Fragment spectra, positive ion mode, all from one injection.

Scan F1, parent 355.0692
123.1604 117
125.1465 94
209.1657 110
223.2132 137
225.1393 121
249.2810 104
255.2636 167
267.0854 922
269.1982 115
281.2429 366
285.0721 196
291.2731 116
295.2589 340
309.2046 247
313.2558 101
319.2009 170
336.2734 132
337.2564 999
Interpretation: Likely siloxane background ion. A better scan would help confirm this. Confidence 0.93. RT 10.6 min.

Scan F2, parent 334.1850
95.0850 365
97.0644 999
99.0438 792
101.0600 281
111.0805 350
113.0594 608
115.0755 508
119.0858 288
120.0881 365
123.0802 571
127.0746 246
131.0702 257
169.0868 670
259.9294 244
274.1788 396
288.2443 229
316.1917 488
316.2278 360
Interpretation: Best ion formula, uncertain: C15H28NO7+. The call may need more than this one scan. Confidence 0.80. RT 10.6 min.
Peak assignments: 95.0850 = C7H11+; 97.0644 = C6H9O+; 99.0438 = C5H7O2+; 101.0600 = C5H9O2+; 111.0805 = C7H11O+; 113.0594 = C6H9O2+; 115.0755 = C6H11O2+; 119.0858 = C9H11+; 123.0802 = C8H11O+; 127.0746 = C7H11O2+; 131.0702 = C6H11O3+

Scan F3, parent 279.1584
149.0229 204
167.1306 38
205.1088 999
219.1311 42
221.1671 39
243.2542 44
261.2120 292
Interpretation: The ion is C16H23O4+. A better scan would help confirm this. Much of the strong signal is not assigned to this ion. RT 10.7 min.

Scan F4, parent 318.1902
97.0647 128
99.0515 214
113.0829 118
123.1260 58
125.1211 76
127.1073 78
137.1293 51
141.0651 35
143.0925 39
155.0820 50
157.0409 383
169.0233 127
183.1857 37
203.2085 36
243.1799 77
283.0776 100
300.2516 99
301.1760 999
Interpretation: The ion is C15H28NO6+. A better scan would help confirm this. Much of the strong signal is not assigned to this ion. RT 10.7 min.

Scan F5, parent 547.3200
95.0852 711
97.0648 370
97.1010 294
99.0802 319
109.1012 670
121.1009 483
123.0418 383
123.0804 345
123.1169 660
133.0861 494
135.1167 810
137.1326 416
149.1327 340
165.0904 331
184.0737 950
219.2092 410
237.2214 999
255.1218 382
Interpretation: By mass alone: 149.1327 C11H17+, 137.1326 C10H17+, 135.1167 C10H15+, 133.0861 C6H13O3+, 123.1169 C9H15+, 123.0804 C8H11O+, 121.1009 C9H13+, 109.1012 C8H13+, 99.0802 C6H11O+, 97.1010 C7H13+, 97.0648 C6H9O+, 95.0852 C7H11+. Possible markers: 133.0861 (polyethylene glycol unit). No confident formula. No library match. RT 10.7 min.

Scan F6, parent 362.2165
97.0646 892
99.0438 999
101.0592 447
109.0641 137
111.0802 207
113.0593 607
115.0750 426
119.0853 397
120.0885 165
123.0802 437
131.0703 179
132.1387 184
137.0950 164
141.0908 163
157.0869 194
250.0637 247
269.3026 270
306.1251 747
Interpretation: Best ion formula, uncertain: C17H32NO7+. Confidence 0.59. RT 10.7 min.
Peak assignments: 97.0646 = C6H9O+; 99.0438 = C5H7O2+; 101.0592 = C5H9O2+; 109.0641 = C7H9O+; 111.0802 = C7H11O+; 113.0593 = C6H9O2+; 115.0750 = C6H11O2+; 119.0853 = C9H11+; 123.0802 = C8H11O+; 131.0703 = C6H11O3+; 137.0950 = C9H13O+; 141.0908 = C8H13O2+

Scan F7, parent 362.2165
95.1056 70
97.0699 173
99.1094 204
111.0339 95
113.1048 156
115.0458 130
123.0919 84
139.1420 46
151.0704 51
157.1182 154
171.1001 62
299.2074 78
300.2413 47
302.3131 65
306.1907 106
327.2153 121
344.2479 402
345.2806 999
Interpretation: The ion is C17H32NO7+. A better scan would help confirm this. Much of the strong signal is not assigned to this ion. RT 10.7 min.

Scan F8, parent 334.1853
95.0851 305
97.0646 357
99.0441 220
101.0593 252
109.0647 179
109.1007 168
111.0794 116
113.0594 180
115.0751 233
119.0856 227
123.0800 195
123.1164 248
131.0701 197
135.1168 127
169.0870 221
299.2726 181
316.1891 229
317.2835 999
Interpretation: Best ion formula, uncertain: C15H28NO7+. A better scan would help confirm this. Confidence 0.84. RT 10.7 min.
Peak assignments: 95.0851 = C7H11+; 97.0646 = C6H9O+; 99.0441 = C5H7O2+; 101.0593 = C5H9O2+; 109.0647 = C7H9O+; 109.1007 = C8H13+; 111.0794 = C7H11O+; 113.0594 = C6H9O2+; 115.0751 = C6H11O2+; 119.0856 = C9H11+; 123.0800 = C8H11O+; 123.1164 = C9H15+; 131.0701 = C6H11O3+; 135.1168 = C10H15+

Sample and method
Source: Homo sapiens
Mass spectrometer: LTQ Orbitrap Velos
Method: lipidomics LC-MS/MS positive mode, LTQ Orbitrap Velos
Treatment: Ebola virus infection
Time: 48 h
Extract: chloroform/methanol lipid phase (MPLEx)
Material: hepatocarcinoma cell line cells
Study: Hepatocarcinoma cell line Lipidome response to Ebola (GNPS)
Keywords: omics, lipidomics, Ebola
Accession: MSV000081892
